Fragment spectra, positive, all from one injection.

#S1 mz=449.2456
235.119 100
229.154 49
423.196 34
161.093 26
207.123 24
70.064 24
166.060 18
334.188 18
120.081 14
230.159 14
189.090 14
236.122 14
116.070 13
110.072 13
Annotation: Probably not a sample metabolite as such: magnesium adduct ion, MgC17H37N4O8+. Eluted at 209 s.

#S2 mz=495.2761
495.272 100 C22H43N2O8S+ (precursor)
370.258 88 C20H36NO5+
126.022 29 C2H8NO3S+
245.176 24 C13H25O4+
371.262 21
316.162 18 C15H26NO4S+
144.103 17 C7H14NO2+
85.029 16 C4H5O2+
163.148 16 C12H19+
283.189 16
227.165 14 C13H23O3+
343.166 12
181.160 12 C12H21O+
334.168 11 C15H28NO5S+
Annotation: Likely formula C22H42N2O8S ([M+H]+, ion C22H43N2O8S+). Eluted at 229 s.
Candidates for C22H42N2O8S [M+H]+, with the chance of each: C[N+](C)(C)CC(CC(=O)[O-])OC(=O)CCCCCCCCCCCC(=O)NCCS(=O)(=O)O (in silico) 0.21; something else 0.79

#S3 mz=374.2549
374.254 100 C19H36NO6+ (precursor)
135.117 77 C10H15+
153.128 58 C10H17O+
127.112 48 C8H15O+
297.168 35 C16H25O5+ loss of C3H11NO
144.102 28 C7H14NO2+
171.139 16 C10H19O2+
95.085 13 C7H11+
157.101 13 C12H13+
85.029 12 C4H5O2+
97.066 11 C6H9O+
145.047 11
93.071 10 C7H9+
111.078 10
Annotation: Likely formula C19H35NO6 ([M+H]+, ion C19H36NO6+). Eluted at 231 s.
Candidates for C19H35NO6 [M+H]+, with the chance of each: CCCCCC(O)C1CCC(CC(=O)OC(CC(=O)[O-])C[N+](C)(C)C)O1 (in silico) 0.12; something else 0.88

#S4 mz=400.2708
400.270 100 C21H38NO6+ (precursor)
161.132 76 C12H17+
121.102 46 C9H13+
163.149 39 C12H19+
85.028 21 C4H5O2+
144.104 20 C7H14NO2+
95.085 18 C7H11+
179.143 18 C12H19O+
93.070 16 C7H9+
197.151 14
133.100 14 C10H13+
221.154 13 C14H21O2+
126.022 12
135.116 12 C10H15+
Annotation: Likely formula C21H37NO6 ([M+H]+, ion C21H38NO6+). Eluted at 236 s.

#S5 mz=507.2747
382.260 100
507.274 98 C23H43N2O8S+ (precursor)
221.154 57 C14H21O2+
126.022 47 C2H8NO3S+
383.264 24
203.144 24 C14H19O+
85.028 22 C4H5O2+
175.149 19 C13H19+
381.274 19 C21H37N2O4+
144.102 18 C7H14NO2+
185.133 17 C14H17+
346.167 9 C16H28NO5S+
119.086 9 C9H11+
123.080 8 C8H11O+
Annotation: Best ion formula, uncertain: C23H43N2O8S+. Eluted at 237 s.

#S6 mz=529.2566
148.004 100
529.255 70 C23H42N2NaO8S+ (precursor)
470.179 35 C20H33NNaO8S+ loss of C3H9N
345.168 26
368.157 18
144.103 14 C7H14NO2+
260.165 13
400.175 12
150.001 10
126.023 9 C2H8NO3S+
274.116 9
344.185 7
445.232 6
471.190 5
Annotation: Best ion formula, uncertain: C23H42N2NaO8S+. Eluted at 237 s.

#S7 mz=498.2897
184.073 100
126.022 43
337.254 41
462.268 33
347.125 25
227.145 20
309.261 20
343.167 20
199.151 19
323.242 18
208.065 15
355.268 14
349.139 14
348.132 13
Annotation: Precursor loses 2 H2O to 462.268. No confident formula. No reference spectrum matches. Eluted at 244 s.

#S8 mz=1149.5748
205.071 100 C8H13O6+
439.359 59 C30H47O2+
145.050 54 C6H9O4+
421.348 36 C30H45O+
457.372 30 C30H49O3+
187.060 19 C8H11O5+
127.039 17 C6H7O3+
163.061 15 C6H11O5+
169.050 12 C8H9O4+
440.363 12
206.076 11
337.115 11 C13H21O10+
97.029 9 C5H5O2+
458.374 9
Annotation: Tentatively CC(=O)OC1C(OC2OC(C)C(O)C(O)C2O)C(C)(C)CC2C3=CCC4C5(C)CCC(OC6OC(C(=O)O)C(O)C(OC7OC(CO)C(O)C7O)C6OC6OC(CO)C(O)C(O)C6O)C(C)(C)C5CCC4(C)C3(C)CC(O)C21CO or a related isomer (C55H88O25, [M+H]+). Eluted at 246 s.

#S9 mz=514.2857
335.239 100
353.249 57 C24H33O2+
478.264 40 C26H40NO5S+ loss of 2 H2O
126.021 36 C2H8NO3S+
317.228 32 C24H29+
336.242 27
227.144 26 C16H19O+
460.249 25
354.253 17
208.065 17 C7H14NO4S+
225.165 16 C17H21+
229.161 15
479.266 15
199.150 15 C15H19+
Annotation: [M+H]+ of C26H43NO7S; best candidate, uncertain: 7-oxo-taurodeoxycholate, CC(CCC(=O)NCCS(=O)(=O)O)C1CCC2C3C(=O)CC4CC(O)CCC4(C)C3CC(O)C12C. Likely class: Steroids and steroid derivatives. Eluted at 250 s.
Candidates for C26H43NO7S [M+H]+, with the chance of each: 7-oxo-taurodeoxycholate, CC(CCC(=O)NCCS(=O)(=O)O)C1CCC2C3C(=O)CC4CC(O)CCC4(C)C3CC(O)C12C 0.69; something else 0.31

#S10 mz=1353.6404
169.051 100 C8H9O4+
247.083 94 C10H15O7+
439.359 59 C30H47O2+
187.061 58 C8H11O5+
457.370 50 C30H49O3+
421.349 42 C30H45O+
109.029 37 C6H5O2+
127.039 30 C6H7O3+
163.062 23 C6H11O5+
440.363 22
458.374 18
422.350 13
615.390 13
141.019 13 C6H5O4+
Annotation: Likely formula C63H100O31 ([M+H]+, ion C63H101O31+). Likely class: Organooxygen compounds. Eluted at 258 s.
Candidates for C63H100O31 [M+H]+, with the chance of each: CC(=O)OCC1OC(OC2C(O)COC(OC3C(O)C(C)(C)CC4C5=CCC6C7(C)CCC(OC8OC(C(=O)O)C(O)C(O)C8OC8OC(CO)C(O)C(O)C8OC8OC(CO)C(O)C(O)C8O)C(C)(CO)C7CCC6(C)C5(C)CCC43C)C2O)C(O)C(O)C1OC(C)=O (in silico) 0.07; CC(=O)OCC1OC(OC2C(O)COC(OC3C(O)C(C)(C)CC4C5=CCC6C7(C)CCC(OC8OC(C(=O)O)C(O)C(O)C8OC8OC(CO)C(O)C(O)C8OC8OC(CO)C(O)C(O)C8O)C(C)(CO)C7CCC6(C)C5(C)CCC43C)C2O)C(O)C(OC(C)=O)C1O (in silico) 0.05; something else 0.88

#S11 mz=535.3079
462.270 100
535.306 63 C25H47N2O8S+ (precursor)
410.294 60
148.005 47
337.255 38
484.252 32
463.271 31
126.023 28 C2H8NO3S+
502.261 26
413.268 26
249.186 24 C16H25O2+
395.258 20
480.279 17
411.296 14
Annotation: Likely formula C25H46N2O8S ([M+H]+, ion C25H47N2O8S+). This scan alone may not settle the call. Eluted at 267 s.
Candidates for C25H46N2O8S [M+H]+, with the chance of each: C[N+](C)(C)CC(CC(=O)[O-])OC(=O)CCCCCCCC=CCCCCCC(=O)NCCS(=O)(=O)O (in silico) 0.16; something else 0.84

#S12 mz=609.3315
180.103 100 C10H14NO2+
303.172 48 C17H23N2O3+
484.246 16
181.106 10
304.175 9
182.082 8 C9H12NO3+
124.075 6 C7H10NO+
164.072 6 C9H10NO2+
287.141 6 C16H19N2O3+
485.250 5
317.150 3
Annotation: Likely formula C33H44N4O7 ([M+H]+, ion C33H45N4O7+). Likely class: Tetrapyrroles and derivatives. Eluted at 271 s.
Candidates for C33H44N4O7 [M+H]+, with the chance of each: CCC1=C(C)C(Cc2[nH]c(Cc3[nH]c(CC4NC(=O)C(C)=C4CCO)c(C)c3CCC(=O)O)c(CCC(=O)O)c2C)NC1=O 0.30; CC=C1C(=O)NC(Cc2[nH]c(Cc3[nH]c(=CC4NC(=O)C(C)C4CC)c(=CO)c3CCC(=O)O)c(CCC(=O)O)c2C)C1C 0.04; CCC1C(=O)NC(Cc2[nH]c(Cc3[nH]c(C=C4NC(=O)C(C)C4CC)c(C)c3CCC(=O)O)c(CCC(=O)O)c2C)C1=CO 0.04; something else 0.62

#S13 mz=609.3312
180.103 100 C10H14NO2+
303.173 43
484.247 24
355.265 14 C24H35O2+
181.107 13
124.077 9 C7H10NO+
485.251 8
182.082 8 C9H12NO3+
287.142 7
317.153 7
304.175 7
164.073 6 C9H10NO2+
356.269 6
361.176 4
Annotation: Likely formula C33H44N4O7 ([M+H]+, ion C33H45N4O7+). Likely class: Tetrapyrroles and derivatives. Eluted at 272 s.
Candidates for C33H44N4O7 [M+H]+, with the chance of each: CCC1=C(C)C(Cc2[nH]c(Cc3[nH]c(CC4NC(=O)C(C)=C4CCO)c(C)c3CCC(=O)O)c(CCC(=O)O)c2C)NC1=O 0.30; CC=C1C(=O)NC(Cc2[nH]c(Cc3[nH]c(=CC4NC(=O)C(C)C4CC)c(=CO)c3CCC(=O)O)c(CCC(=O)O)c2C)C1C 0.04; CCC1C(=O)NC(Cc2[nH]c(Cc3[nH]c(C=C4NC(=O)C(C)C4CC)c(C)c3CCC(=O)O)c(CCC(=O)O)c2C)C1=CO 0.04; something else 0.62

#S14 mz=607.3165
166.088 100 C9H12NO2+
291.172 31 C16H23N2O3+
148.077 29 C9H10NO+
273.162 17 C16H21N2O2+
180.103 14 C10H14NO2+
167.091 9
292.177 6
482.230 5
303.172 5 C17H23N2O3+
305.153 4
274.164 4
357.147 4
287.142 3
Annotation: Likely formula C33H42N4O7 ([M+H]+, ion C33H43N4O7+). Likely class: Tetrapyrroles and derivatives. Eluted at 284 s.

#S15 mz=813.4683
437.345 100
455.355 75 C30H47O3+
355.267 45 C24H35O2+
163.062 36 C6H11O5+
373.276 36 C24H37O3+
439.358 35 C30H47O2+
438.349 33
419.334 32 C30H43O+
141.019 32 C6H5O4+
456.360 27
457.371 25 C30H49O3+
261.188 19 C17H25O2+
219.176 18 C15H23O+
420.339 16
Annotation: Tentatively Kudzusaponin SA1, CC1(C)CC2C3=CCC4C5(C)CCC(OC6OC(C(=O)O)C(O)C(O)C6OC6OC(CO)C(O)C(O)C6O)C(C)(CO)C5CCC4(C)C3(C)CCC2(C)C(O)C1O or a related isomer (C42H68O15, [M+H]+). Eluted at 286 s.
Candidates for C42H68O15 [M+H]+, with the chance of each: Kudzusaponin SA1, CC1(C)CC2C3=CCC4C5(C)CCC(OC6OC(C(=O)O)C(O)C(O)C6OC6OC(CO)C(O)C(O)C6O)C(C)(CO)C5CCC4(C)C3(C)CCC2(C)C(O)C1O 0.13; CC1(CO)CCC2(CO)C(O)CC3(C)C(=CCC4C5(C)CCC(OC6OC(C(=O)O)C(O)C(OC7OC(CO)C(O)C(O)C7O)C6O)C(C)(C)C5CCC43C)C2C1 0.08; something else 0.79

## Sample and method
Source: Acinonyx jubatus
Mass spectrometer: maXis
This injection: extract: 50% methanol; treatment: diet transition phase 3; method: C18 UHPLC, maXis Q-TOF, positive mode; material: feces
Title: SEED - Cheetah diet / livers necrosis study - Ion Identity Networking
Tags: cheetah, liver, diet, food, fecal
MassIVE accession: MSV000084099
